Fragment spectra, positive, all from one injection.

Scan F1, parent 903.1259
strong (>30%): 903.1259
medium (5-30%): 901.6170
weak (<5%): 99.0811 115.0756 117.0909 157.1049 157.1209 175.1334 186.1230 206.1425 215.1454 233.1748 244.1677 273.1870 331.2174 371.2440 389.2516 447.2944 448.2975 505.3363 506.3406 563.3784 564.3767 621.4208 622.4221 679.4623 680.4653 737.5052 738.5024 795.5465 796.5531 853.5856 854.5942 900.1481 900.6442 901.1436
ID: Small ions: 115.0756 C6H11O2+, 99.0811 C6H11O+. No confident formula. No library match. Eluted at 10.9 min.

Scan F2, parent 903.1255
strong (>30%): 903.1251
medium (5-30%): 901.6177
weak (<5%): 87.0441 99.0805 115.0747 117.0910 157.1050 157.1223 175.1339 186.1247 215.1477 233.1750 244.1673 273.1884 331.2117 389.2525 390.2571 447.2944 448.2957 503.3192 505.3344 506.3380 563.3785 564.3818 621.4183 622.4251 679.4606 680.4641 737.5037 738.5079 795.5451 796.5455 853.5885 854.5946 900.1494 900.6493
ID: Small ions: 157.1223 C9H17O2+, 117.0910 C6H13O2+, 99.0805 C6H11O+, 87.0441 C4H7O2+. No confident formula. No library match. Eluted at 10.9 min.

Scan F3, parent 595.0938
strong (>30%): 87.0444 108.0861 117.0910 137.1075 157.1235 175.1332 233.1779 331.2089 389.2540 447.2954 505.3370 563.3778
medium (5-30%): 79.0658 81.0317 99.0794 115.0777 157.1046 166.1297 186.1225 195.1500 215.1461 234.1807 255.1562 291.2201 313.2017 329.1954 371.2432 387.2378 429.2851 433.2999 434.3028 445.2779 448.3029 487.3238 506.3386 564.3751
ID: Small ions: 137.1075 C8H13N2+, 117.0910 C6H13O2+, 87.0444 C4H7O2+. No confident formula. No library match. Eluted at 11.0 min.

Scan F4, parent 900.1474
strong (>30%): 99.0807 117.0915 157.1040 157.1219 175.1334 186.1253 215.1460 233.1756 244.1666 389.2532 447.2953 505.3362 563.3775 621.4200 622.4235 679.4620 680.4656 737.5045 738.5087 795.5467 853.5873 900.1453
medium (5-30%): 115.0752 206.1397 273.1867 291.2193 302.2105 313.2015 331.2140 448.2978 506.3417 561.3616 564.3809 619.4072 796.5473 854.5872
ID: Small ions: 117.0915 C6H13O2+, 99.0807 C6H11O+. No confident formula. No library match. Eluted at 11.0 min.

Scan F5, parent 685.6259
strong (>30%): 384.3281 386.3430 [C26H44NO+] 647.3635
medium (5-30%): 105.0697 [C8H9+] 355.3005 [C25H39O+] 385.3325 387.3461 401.3538 [C26H45N2O+] 402.3592 403.3696 [C26H47N2O+] 513.2590 569.3159 628.7611 629.0928 648.3690 667.6160 [C44H79N2O2+ (loss of H2O)] 668.6186 683.4341
weak (<5%): 122.0979 131.0858 356.3018 367.2987 388.3545 400.3238 404.3655 417.3494 457.1966 514.2573 570.3279 625.3738 626.3954 629.4344 683.6124
ID: Tentative composition C44H81N2O3+. Eluted at 11.1 min.
Chance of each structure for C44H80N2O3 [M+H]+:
0.26 CCCCCCCCCCCCCCCCCC(=O)NCc1cccc(CNC(=O)CCCCCCCCCCC(O)CCCCCC)c1
0.74 other

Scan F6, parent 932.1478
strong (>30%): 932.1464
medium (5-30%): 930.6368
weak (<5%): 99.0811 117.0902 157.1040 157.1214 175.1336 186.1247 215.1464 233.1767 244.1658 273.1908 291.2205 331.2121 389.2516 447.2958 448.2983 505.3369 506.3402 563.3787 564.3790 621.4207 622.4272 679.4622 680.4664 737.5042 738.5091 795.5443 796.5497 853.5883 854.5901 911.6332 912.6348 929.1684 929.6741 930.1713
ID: Small ions: 99.0811 C6H11O+. No confident formula. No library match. Eluted at 11.1 min.

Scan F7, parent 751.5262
strong (>30%): 148.9980 [C2H7NaO4P+] 603.5347 625.5177 751.5237 [C41H77NaO8P+ (precursor)]
medium (5-30%): 167.0072 [C2H9NaO5P+] 265.2521 [C18H33O+] 469.2688 604.5428 605.5460 623.5031 624.5129 626.5215 627.5251 748.4952 749.5061
weak (<5%): 83.0872 95.0870 150.0018 247.2428 470.2706 601.5239 602.5292 643.5259
ID: Ion C41H77NaO8P+, likely [M+Na]+ of C41H77O8P; structure open. Likely class: Glycerophospholipids. Eluted at 11.2 min.
Chance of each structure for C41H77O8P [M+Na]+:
0.30 CCCCCCCCC=CCCCCCCCC(=O)OCC(COP(=O)(O)OCC)OC(=O)CCCCCCCC=CCCCCCCCC
0.07 CCCCCCCCC=CCCCCCCCC(=O)OCC(COP(=O)(OC)OC)OC(=O)CCCCCCCC=CCCCCCCCC
0.63 other

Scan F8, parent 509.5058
strong (>30%): 254.2489 [C16H32NO+] 282.2802 [C18H36NO+]
medium (5-30%): 226.2185 253.2647 [C16H33N2+] 255.2524 271.2749 [C16H35N2O+] 272.2785 281.2968 283.2831 299.3072 310.3135
weak (<5%): 227.2212 243.2436 311.3163 327.3394 507.3260 509.5065 [C32H65N2O2+ (precursor)]
ID: [M+H]+ of C32H64N2O2; a weak lead is N-[2-(tetradecanoylamino)ethyl]hexadecanamide, CCCCCCCCCCCCCCCC(=O)NCCNC(=O)CCCCCCCCCCCCC or something close to it. Likely class: Fatty Acyls. Eluted at 11.2 min.
Chance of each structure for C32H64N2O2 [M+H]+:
0.50 N-[2-(tetradecanoylamino)ethyl]hexadecanamide, CCCCCCCCCCCCCCCC(=O)NCCNC(=O)CCCCCCCCCCCCC
0.50 other

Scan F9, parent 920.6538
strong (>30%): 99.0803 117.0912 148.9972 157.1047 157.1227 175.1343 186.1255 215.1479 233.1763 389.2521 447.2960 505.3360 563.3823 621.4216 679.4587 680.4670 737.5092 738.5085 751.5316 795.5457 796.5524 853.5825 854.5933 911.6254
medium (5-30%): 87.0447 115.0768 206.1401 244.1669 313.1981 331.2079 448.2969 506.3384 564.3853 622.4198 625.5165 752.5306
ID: Small ions: 157.1227 C9H17O2+, 117.0912 C6H13O2+, 87.0447 C4H7O2+. No confident formula. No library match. Eluted at 11.3 min.

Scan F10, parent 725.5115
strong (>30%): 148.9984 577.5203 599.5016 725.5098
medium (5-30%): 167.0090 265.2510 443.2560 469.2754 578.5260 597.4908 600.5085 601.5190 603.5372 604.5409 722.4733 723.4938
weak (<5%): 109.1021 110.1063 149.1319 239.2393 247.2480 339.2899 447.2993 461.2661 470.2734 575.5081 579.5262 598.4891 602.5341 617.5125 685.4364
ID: The ion is C39H75NaO8P+. Eluted at 11.3 min.

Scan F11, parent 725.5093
strong (>30%): 148.9977 [C2H7NaO4P+] 577.5200 [C37H69O4+ (loss of C2H6NaO4P)] 599.5048 725.5110 [C39H75NaO8P+ (precursor)]
medium (5-30%): 167.0083 [C2H9NaO5P+] 265.2522 [C18H33O+] 443.2548 469.2749 575.5027 578.5200 597.4891 600.5054 601.5151 [C37H70NaO4+ (loss of C2H5O4P)] 602.5228 603.5345 [C37H72NaO4+ (loss of C2H3O4P)] 604.5350 723.4891 723.5975
weak (<5%): 107.0868 121.1019 135.1125 149.1351 150.0019 183.0450 239.2367 [C16H31O+] 247.2407 339.2912 461.2677 579.5249 598.4883 599.4007 617.5081 648.4325 722.4981 723.5472
ID: Ion C39H75NaO8P+, likely [M+Na]+ of C39H75O8P; structure open. Likely class: Glycerophospholipids. Eluted at 11.3 min.
Chance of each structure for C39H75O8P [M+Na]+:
0.30 1-palmitoyl-2-oleoyl-glycero-3-phosphoethanol, CCCCCCCCC=CCCCCCCCC(=O)OC(COC(=O)CCCCCCCCCCCCCCC)COP(=O)(O)OCC
0.11 CCCCCCCCC=CCCCCCCCC(=O)OCC(COP(=O)(O)OCC)OC(=O)CCCCCCCCCCCCCCC
0.59 other

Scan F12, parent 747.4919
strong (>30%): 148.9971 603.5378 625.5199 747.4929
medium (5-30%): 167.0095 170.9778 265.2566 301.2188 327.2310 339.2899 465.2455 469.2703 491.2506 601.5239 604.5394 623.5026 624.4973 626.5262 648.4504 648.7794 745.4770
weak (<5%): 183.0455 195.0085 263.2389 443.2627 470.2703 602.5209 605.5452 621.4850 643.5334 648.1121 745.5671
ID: Tentative composition C41H73NaO8P+. This ion alone may not settle the call. Eluted at 11.5 min.

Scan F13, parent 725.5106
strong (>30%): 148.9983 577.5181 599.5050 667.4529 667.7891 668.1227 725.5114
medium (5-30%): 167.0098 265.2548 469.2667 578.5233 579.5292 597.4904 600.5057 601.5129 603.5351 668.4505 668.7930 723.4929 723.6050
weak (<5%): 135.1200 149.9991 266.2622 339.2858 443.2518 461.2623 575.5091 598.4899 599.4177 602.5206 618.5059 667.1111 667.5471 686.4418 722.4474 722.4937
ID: The ion is C39H75NaO8P+. Eluted at 11.7 min.

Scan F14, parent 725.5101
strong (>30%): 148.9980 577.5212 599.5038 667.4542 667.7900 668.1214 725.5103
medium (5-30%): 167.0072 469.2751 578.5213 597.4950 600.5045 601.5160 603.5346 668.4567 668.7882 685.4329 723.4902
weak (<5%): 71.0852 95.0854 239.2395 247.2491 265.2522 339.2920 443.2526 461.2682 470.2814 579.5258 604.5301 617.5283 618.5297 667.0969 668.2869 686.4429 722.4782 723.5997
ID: Ion C39H75NaO8P+, likely [M+Na]+ of C39H75O8P; structure open. Eluted at 11.7 min.

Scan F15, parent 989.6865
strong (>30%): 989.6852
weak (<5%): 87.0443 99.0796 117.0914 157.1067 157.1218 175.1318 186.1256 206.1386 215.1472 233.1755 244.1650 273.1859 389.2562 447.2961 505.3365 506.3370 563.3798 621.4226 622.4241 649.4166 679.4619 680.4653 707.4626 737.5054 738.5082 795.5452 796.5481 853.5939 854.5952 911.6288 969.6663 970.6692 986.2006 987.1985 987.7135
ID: Small ions: 117.0914 C6H13O2+, 87.0443 C4H7O2+. No confident formula. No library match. Eluted at 11.7 min.

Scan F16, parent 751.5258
strong (>30%): 148.9975 [C2H7NaO4P+] 603.5351 625.5157 751.5257 [C41H77NaO8P+ (precursor)]
medium (5-30%): 167.0100 265.2537 [C18H33O+] 469.2690 604.5395 623.5040 626.5243 [C39H71NaO4+•] 627.5282 748.4965 749.5098
weak (<5%): 95.0873 135.1178 149.9980 247.2446 470.2792 487.2797 602.5309 605.5485 624.5111 643.5428 644.5369 667.4581 667.7870 668.1295 749.4415
ID: Ion C41H77NaO8P+, likely [M+Na]+ of C41H77O8P; structure open. Eluted at 11.7 min.
Chance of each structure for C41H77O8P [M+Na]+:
0.30 CCCCCCCCC=CCCCCCCCC(=O)OCC(COP(=O)(O)OCC)OC(=O)CCCCCCCC=CCCCCCCCC
0.07 CCCCCCCCC=CCCCCCCCC(=O)OCC(COP(=O)(OC)OC)OC(=O)CCCCCCCC=CCCCCCCCC
0.63 other

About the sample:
Acquired on: maXis
Method: C18 RP-UHPLC positive maXis
Run type: blank
Dataset: GFOP - Food - Plate16 fruit/veg
Repository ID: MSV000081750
